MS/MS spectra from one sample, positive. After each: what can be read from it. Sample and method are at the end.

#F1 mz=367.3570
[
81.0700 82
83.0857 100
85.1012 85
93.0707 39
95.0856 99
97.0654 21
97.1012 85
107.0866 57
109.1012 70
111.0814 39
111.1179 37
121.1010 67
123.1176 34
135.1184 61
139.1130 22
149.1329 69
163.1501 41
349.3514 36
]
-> A weak lead: FA 24:1, C24H46O2, [M+H]+. (p = 0.53). RT = 364 s

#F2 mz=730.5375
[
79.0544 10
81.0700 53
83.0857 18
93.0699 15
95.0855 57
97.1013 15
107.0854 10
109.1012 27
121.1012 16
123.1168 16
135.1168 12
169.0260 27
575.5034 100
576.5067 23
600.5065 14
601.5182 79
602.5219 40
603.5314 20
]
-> Tentative composition C40H77NO8P+. A better scan would help confirm this. (p = 0.79). RT = 364 s

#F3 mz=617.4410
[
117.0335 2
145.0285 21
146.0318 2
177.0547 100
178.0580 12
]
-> Tentatively COc1cc(C=CC(=O)OCC2COC(=O)CCCCCCCCCCCCCCCCCCCCCCCO2)ccc1O or a related isomer (C37H60O7, [M+H]+). (p = 0.51). RT = 365 s.
Possible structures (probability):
- COc1cc(C=CC(=O)OCC2COC(=O)CCCCCCCCCCCCCCCCCCCCCCCO2)ccc1O as [M+H]+, p=32%
- COc1cc(C=CC(=O)OCCCCCCCCCCCCCCCCCCCCCCCC(=O)OCC(O)CO)ccc1O as [M+H-H2O]+, p=9%
- other, p=59%

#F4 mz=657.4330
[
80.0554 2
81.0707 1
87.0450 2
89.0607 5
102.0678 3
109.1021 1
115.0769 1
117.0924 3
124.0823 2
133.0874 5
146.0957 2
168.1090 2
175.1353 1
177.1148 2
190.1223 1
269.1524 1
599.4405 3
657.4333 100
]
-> The ion is C37H62NaO8+. Another ion of the same compound would help confirm this. RT = 365 s

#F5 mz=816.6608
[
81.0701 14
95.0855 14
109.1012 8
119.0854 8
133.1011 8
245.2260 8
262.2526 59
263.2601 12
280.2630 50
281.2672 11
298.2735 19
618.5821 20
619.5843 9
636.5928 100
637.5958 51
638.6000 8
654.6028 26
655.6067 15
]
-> Likely formula C46H89NO10 ([M+H]+, ion C46H90NO10+). (p = 0.85). RT = 365 s

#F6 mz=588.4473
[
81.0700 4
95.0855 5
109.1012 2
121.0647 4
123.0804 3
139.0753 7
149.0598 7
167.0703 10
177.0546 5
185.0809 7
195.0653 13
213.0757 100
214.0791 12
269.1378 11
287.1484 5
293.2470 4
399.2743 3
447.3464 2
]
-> Likely formula C32H58O8 ([M+NH4]+, ion C32H62NO8+). (p = 0.87). RT = 366 s.
Possible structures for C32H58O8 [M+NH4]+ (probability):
- tris(2-ethylhexyl) 2-acetyloxypropane-1,2,3-tricarboxylate, CCCCC(CC)COC(=O)CC(CC(=O)OCC(CC)CCCC)(OC(C)=O)C(=O)OCC(CC)CCCC, p=27%
- other, p=73%

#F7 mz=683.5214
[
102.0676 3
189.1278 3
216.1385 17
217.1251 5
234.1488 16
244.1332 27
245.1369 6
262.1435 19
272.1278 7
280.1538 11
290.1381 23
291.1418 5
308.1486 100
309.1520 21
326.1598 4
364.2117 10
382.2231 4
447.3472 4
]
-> Tentative composition C38H71N2O8+. (p = 0.58). RT = 367 s

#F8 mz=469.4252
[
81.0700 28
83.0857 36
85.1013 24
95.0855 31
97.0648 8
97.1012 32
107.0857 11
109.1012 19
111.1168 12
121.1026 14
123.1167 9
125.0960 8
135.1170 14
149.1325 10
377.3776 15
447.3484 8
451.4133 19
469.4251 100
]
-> A weak lead: MG 26:1, C29H56O4, [M+H]+. (p = 0.52). RT = 367 s

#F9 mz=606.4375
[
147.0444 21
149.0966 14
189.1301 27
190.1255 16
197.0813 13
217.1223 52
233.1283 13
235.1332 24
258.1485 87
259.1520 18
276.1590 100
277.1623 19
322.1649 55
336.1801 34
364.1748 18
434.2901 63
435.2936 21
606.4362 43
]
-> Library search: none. No formula scored well. By mass alone: 149.0966 C10H13O+. RT = 367 s

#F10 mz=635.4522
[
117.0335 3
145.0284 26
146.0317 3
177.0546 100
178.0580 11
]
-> Tentatively COc1cc(C=CC(=O)OCCCCCCCCCCCCCCCCCCCCCCCC(=O)OCC(O)CO)ccc1O or a related isomer (C37H62O8, [M+H]+). (p = 0.52). RT = 368 s.
Possible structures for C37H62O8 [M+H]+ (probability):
- COc1cc(C=CC(=O)OCCCCCCCCCCCCCCCCCCCCCCCC(=O)OCC(O)CO)ccc1O, p=24%
- COc1cc(C=CC(=O)OCC(O)COC(=O)CCCCCCCCCCCCCCCCCCCCCCCO)ccc1O (in silico), p=3%
- other, p=73%

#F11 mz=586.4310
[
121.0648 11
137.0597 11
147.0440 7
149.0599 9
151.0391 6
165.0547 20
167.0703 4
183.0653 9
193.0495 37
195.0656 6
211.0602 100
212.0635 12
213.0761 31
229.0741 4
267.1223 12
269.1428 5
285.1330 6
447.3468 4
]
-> Tentative composition C32H60NO8+. (p = 0.62). RT = 368 s

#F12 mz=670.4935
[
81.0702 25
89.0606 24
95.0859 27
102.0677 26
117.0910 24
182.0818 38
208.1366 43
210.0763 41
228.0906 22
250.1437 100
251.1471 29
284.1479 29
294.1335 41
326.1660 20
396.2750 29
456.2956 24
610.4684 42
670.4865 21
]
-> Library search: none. No formula scored well. By mass alone: 95.0859 C7H11+, 89.0606 C4H9O2+, 81.0702 C6H9+. Often a marker: 89.0606 (polyethylene glycol unit); isomers are possible. RT = 368 s

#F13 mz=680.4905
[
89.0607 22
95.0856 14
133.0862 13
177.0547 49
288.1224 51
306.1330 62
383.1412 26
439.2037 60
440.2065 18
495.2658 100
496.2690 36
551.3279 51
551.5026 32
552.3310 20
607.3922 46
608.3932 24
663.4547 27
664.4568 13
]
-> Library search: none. No formula scored well. By mass alone: 95.0856 C7H11+, 89.0607 C4H9O2+. Often a marker: 89.0607 (polyethylene glycol unit); isomers are possible. RT = 369 s

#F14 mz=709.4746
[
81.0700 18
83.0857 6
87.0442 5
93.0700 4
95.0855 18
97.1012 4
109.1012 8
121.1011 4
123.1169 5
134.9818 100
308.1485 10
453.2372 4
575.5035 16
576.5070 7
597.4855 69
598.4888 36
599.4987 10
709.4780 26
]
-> Tentatively CCCCCC=CCC=CCCCCCCCCCC(=O)OC(COC(=O)CCCCCCCCCCCCC)COP(=O)(O)OC or a related isomer (C38H71O8P, [M+Na]+). Class: Glycerophospholipids. (p = 0.52). RT = 369 s.
Possible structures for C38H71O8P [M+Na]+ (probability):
- CCCCCC=CCC=CCCCCCCCC(=O)OC(COC(=O)CCCCCCCCCCCCCCC)COP(=O)(O)OC, p=21%
- CCCC=CCC=CCCCCCCCC(=O)OC(COC(=O)CCCCCCCCCCCCCCCCC)COP(=O)(O)OC, p=4%
- CCCCCC=CCC=CCCCCCCCCCC(=O)OC(COC(=O)CCCCCCCCCCCCC)COP(=O)(O)OC, p=3%
- CCCCCCC=CCC=CCCCCCCCC(=O)OC(COC(=O)CCCCCCCCCCCCCC)COP(=O)(O)OC, p=3%
- other, p=69%

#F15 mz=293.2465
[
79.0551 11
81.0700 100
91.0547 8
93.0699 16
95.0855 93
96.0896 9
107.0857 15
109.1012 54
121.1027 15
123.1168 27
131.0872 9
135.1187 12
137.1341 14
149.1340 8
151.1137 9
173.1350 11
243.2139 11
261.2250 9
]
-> A weak lead: FA 18:3 methyl ester, C19H32O2, [M+H]+. (p = 0.53). RT = 369 s

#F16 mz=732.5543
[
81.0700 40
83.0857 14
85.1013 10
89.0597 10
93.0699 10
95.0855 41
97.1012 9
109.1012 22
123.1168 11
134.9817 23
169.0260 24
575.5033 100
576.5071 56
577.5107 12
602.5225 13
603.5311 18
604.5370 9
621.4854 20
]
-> Tentative composition C40H79NO8P+. (p = 0.76). RT = 370 s

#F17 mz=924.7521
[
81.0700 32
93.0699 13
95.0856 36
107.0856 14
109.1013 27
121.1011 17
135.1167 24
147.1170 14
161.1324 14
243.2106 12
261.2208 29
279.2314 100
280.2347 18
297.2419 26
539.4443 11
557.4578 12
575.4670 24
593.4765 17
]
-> Tentative composition C54H102NO10+. RT = 370 s

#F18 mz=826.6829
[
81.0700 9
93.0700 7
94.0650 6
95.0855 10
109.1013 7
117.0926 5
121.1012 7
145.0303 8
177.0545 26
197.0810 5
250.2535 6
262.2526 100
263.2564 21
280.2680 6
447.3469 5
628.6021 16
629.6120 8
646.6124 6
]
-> Tentative composition C48H92NO9+. A better scan would help confirm this. (p = 0.62). RT = 370 s

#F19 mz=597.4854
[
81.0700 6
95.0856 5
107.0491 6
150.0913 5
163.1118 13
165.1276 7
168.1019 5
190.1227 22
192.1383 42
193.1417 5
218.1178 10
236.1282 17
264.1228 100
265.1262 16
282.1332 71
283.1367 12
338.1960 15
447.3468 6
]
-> Tentative composition C39H65O4+. A better scan would help confirm this. Much of the strong signal is not assigned to this ion. RT = 371 s

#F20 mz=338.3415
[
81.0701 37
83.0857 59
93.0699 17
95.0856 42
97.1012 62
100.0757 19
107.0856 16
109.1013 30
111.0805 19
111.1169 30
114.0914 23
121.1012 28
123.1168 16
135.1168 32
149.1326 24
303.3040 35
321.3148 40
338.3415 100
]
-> Likely formula C22H43NO ([M+H]+, ion C22H44NO+). (p = 0.98). RT = 372 s

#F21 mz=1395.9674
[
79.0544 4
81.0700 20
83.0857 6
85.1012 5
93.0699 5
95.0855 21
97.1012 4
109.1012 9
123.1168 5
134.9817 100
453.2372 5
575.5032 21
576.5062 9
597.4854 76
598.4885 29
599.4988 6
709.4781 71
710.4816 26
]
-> The ion is C76H142NaO16P2+. Another ion of the same compound would help confirm this. Much of the strong signal is not assigned to this ion. RT = 372 s

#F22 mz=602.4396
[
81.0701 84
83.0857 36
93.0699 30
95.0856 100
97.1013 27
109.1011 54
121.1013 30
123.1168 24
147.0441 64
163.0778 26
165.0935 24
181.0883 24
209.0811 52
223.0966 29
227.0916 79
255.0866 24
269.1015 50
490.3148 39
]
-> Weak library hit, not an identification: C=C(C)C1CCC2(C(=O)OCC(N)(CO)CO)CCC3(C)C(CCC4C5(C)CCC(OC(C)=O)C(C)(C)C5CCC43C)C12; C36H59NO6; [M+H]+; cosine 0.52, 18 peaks. Tentative formulas, best first: C36H60NO6+ (score 0.33, explains 92%). By mass alone: 123.1168 C9H15+, 121.1013 C9H13+, 109.1011 C8H13+, 97.1013 C7H13+, 95.0856 C7H11+, 93.0699 C7H9+, 83.0857 C6H11+, 81.0701 C6H9+. RT = 373 s

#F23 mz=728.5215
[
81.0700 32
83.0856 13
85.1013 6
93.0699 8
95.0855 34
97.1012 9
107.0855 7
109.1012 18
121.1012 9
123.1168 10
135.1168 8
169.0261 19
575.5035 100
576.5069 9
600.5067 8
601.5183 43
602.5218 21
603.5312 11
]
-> Tentative composition C40H75NO8P+. (p = 0.77). RT = 373 s

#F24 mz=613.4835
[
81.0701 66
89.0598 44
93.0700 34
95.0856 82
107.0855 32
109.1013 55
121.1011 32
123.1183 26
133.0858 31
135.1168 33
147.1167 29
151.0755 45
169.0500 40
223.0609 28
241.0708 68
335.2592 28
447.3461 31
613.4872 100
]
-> Tentative composition C39H65O5+. RT = 373 s

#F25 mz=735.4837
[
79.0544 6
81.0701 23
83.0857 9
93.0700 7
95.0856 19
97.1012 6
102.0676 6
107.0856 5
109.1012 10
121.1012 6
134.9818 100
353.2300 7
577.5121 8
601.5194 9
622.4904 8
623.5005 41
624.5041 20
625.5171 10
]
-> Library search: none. No formula scored well. By mass alone: 121.1012 C9H13+, 109.1012 C8H13+, 97.1012 C7H13+, 95.0856 C7H11+, 93.0700 C7H9+, 83.0857 C6H11+, 81.0701 C6H9+, 79.0544 C6H7+. RT = 374 s

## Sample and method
Sample origin: Zea mays
Acquired on: Q-Exactive
Preparation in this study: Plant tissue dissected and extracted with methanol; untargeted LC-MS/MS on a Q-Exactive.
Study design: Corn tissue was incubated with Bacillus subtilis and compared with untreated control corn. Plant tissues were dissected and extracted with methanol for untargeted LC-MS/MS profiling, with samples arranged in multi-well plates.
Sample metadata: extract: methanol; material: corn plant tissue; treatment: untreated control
Data set: Corn-Bacillus Interaction V
